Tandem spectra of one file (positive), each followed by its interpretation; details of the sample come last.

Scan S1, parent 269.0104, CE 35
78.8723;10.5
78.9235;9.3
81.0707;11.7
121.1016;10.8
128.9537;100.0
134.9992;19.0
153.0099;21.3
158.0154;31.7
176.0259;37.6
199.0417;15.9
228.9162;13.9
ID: Not annotated. RT 1377 s.

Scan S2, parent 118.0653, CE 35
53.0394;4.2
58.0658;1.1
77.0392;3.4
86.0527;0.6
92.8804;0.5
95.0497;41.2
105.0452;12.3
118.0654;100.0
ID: Best ion formula, uncertain: C8H8N+. RT 1377 s.

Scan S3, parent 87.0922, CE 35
53.0394;3.0
58.0659;2.9
70.0659;100.0 (C4H8N+ (NH3 lost))
87.0923;19.3 (C4H11N2+ (precursor))
ID: Likely formula C4H10N2 ([M+H]+, ion C4H11N2+). RT 1379 s.
Ranked candidates for C4H10N2 [M+H]+: 2-methylprop-1-ene-1,1-diamine, CC(C)=C(N)N (0.11) | 1-imino-2-methylpropan-2-amine, CC(C)(N)C=N (0.04) | but-3-ene-1,1-diamine, C=CCC(N)N (0.04) | 2-(methylideneamino)propan-2-amine, C=NC(C)(C)N (0.04) | pyrrolidin-3-amine, NC1CCNC1 (0.03) | none of these (0.74)

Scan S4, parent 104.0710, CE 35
53.9566;13.2
57.0343;19.4 (C3H5O+ (CH5NO lost))
58.0660;100.0 (C3H8N+ (CH2O2 lost))
62.0609;14.8 (C2H8NO+ (C2H2O lost))
62.9298;15.5
86.0606;63.8 (C4H8NO+ (H2O lost))
91.0415;10.5
104.0711;75.8 (C4H10NO2+ (precursor))
ID: Tentatively 3-aminoisobutanoic acid, CC(CN)C(=O)O or a related isomer (C4H9NO2, [M+H]+). RT 1379 s.
Ranked candidates for C4H9NO2 [M+H]+: 3-aminoisobutanoic acid, CC(CN)C(=O)O (0.35) | none of these (0.65)

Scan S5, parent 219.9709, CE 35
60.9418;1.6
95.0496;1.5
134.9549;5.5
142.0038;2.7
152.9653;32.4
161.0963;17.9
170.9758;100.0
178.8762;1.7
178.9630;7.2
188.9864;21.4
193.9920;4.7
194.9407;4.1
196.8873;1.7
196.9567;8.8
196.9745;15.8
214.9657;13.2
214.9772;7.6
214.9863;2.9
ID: Reads as inorganic or metal-containing ion. RT 1381 s.

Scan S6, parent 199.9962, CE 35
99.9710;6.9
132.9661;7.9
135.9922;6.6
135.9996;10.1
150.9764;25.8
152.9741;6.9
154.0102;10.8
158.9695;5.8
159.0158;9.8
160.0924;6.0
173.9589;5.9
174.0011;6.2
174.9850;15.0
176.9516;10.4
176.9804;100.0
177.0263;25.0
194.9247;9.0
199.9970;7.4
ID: Reads as inorganic or metal-containing ion. RT 1382 s.

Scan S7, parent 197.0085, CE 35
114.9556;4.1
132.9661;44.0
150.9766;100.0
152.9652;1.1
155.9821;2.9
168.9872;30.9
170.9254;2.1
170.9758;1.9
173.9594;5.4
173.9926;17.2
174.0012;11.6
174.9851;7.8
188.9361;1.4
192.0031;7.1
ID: Reads as inorganic or metal-containing ion. RT 1383 s.

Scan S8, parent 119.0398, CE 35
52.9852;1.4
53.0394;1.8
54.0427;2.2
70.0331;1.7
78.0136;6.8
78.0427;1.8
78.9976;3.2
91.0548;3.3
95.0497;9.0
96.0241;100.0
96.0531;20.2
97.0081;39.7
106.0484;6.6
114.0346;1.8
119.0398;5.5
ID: Likely aluminium adduct ion: AlC2H8N2O2+. RT 1384 s.

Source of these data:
Instrument: Q Exactive
Run type: pooled QC
Method: HILIC positive mode DDA
Run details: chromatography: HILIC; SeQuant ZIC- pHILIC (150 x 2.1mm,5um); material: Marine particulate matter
Dataset: Homarine catabolism: Isotope-tracing metabolomics experiments for cruise RC104
